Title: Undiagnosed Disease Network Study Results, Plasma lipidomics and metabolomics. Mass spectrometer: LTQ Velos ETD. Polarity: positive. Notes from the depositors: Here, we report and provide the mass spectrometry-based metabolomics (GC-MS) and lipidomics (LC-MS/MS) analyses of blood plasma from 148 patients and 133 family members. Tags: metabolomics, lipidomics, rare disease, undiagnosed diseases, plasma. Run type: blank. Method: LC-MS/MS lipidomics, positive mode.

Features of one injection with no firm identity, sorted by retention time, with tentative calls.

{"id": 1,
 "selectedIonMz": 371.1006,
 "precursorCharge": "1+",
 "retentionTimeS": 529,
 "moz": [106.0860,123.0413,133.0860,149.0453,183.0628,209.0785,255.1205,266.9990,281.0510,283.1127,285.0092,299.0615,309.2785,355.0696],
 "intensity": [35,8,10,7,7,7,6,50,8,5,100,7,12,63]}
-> Reads as siloxane background ion.

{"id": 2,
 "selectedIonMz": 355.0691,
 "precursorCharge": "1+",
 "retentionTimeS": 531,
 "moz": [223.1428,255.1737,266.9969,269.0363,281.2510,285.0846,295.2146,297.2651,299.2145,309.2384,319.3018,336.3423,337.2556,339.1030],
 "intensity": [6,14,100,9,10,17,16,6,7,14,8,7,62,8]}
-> Reads as siloxane background ion. A better scan would help confirm this.

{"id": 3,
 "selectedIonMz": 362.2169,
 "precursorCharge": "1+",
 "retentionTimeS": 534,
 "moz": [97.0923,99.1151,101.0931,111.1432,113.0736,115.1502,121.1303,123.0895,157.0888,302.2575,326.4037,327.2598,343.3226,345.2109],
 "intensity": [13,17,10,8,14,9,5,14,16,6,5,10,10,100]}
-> Ion formula C17H32NO7+; adduct and structure open. A better scan would help confirm this.

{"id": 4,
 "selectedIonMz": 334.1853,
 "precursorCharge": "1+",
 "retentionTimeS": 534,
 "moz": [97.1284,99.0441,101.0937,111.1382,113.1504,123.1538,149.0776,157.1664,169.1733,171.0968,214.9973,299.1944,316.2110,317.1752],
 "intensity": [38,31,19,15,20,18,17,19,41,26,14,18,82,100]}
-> Ion formula C15H28NO7+; adduct and structure open. A better scan would help confirm this.

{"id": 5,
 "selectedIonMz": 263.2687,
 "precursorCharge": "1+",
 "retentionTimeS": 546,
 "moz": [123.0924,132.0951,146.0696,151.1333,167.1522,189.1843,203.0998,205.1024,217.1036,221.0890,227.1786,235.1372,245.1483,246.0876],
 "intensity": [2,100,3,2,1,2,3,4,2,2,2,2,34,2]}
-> Ion formula probably C14H35N2O2+. A better scan would help confirm this. Much of the strong signal is not assigned to this ion.

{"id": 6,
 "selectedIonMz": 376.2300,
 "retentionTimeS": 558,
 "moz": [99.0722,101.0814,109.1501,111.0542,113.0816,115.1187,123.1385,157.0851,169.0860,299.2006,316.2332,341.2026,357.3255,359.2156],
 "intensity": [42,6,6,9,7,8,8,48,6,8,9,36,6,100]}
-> Fragments with one fitting formula: 169.0860 C9H13O3+, 113.0816 C4H9N4+. No formula scored well. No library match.

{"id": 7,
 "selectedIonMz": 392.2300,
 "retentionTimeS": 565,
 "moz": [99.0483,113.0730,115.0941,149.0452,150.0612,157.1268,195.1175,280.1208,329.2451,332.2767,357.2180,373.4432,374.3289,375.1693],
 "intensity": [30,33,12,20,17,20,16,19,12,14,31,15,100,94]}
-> Fragments with one fitting formula: 149.0452 C6H5N4O+. No formula scored well. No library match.

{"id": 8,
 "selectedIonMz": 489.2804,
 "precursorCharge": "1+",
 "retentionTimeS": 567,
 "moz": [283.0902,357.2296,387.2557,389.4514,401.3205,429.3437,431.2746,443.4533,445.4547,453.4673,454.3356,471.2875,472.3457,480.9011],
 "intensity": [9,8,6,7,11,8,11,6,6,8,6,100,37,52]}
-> Ion formula probably C26H42NaO7+. A better scan would help confirm this.

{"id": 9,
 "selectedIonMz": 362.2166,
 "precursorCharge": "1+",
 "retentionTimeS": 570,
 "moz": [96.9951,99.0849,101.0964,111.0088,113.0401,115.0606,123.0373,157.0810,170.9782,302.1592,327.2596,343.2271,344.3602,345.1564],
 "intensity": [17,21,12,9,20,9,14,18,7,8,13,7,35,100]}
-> Ion formula C17H32NO7+; adduct and structure open. A better scan would help confirm this.

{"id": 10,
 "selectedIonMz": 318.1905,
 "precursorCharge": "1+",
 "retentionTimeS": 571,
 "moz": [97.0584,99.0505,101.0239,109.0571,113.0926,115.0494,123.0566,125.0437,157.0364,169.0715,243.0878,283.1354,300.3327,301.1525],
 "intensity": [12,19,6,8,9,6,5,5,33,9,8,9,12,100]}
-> Ion formula C15H28NO6+; adduct and structure open. A better scan would help confirm this.

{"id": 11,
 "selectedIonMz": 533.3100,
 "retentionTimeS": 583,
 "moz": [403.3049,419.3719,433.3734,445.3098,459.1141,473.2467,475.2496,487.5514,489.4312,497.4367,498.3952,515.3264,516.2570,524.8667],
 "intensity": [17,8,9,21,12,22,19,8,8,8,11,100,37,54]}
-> Ion formula probably C30H45O8+. A better scan would help confirm this.

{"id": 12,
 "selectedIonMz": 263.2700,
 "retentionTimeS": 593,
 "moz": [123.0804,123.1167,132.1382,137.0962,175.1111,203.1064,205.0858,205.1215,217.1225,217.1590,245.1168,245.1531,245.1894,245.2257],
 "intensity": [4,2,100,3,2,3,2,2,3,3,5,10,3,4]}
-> Ion formula probably C14H35N2O2+.
Peak assignments: 132.1382 C7H18NO+ loss of C7H17NO

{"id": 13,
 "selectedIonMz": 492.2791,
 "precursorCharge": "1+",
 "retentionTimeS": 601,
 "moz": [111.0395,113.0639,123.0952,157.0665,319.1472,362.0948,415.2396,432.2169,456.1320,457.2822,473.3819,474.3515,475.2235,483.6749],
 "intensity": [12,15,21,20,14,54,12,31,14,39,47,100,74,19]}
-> Ion formula C23H42NO10+; adduct and structure open. A better scan would help confirm this.

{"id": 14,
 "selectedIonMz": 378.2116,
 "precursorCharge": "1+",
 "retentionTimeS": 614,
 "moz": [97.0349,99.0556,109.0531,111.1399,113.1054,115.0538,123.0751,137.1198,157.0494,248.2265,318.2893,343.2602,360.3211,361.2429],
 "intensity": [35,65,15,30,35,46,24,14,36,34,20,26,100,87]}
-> Fragments with one fitting formula: 157.0494 C7H9O4+, 115.0538 C9H7+. No formula scored well. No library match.

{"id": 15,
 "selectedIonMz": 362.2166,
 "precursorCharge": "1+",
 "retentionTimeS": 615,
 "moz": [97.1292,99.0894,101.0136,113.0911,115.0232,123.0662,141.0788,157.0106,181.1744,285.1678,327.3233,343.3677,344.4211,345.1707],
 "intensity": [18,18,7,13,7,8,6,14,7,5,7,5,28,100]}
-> Ion formula C17H32NO7+; adduct and structure open. A better scan would help confirm this.
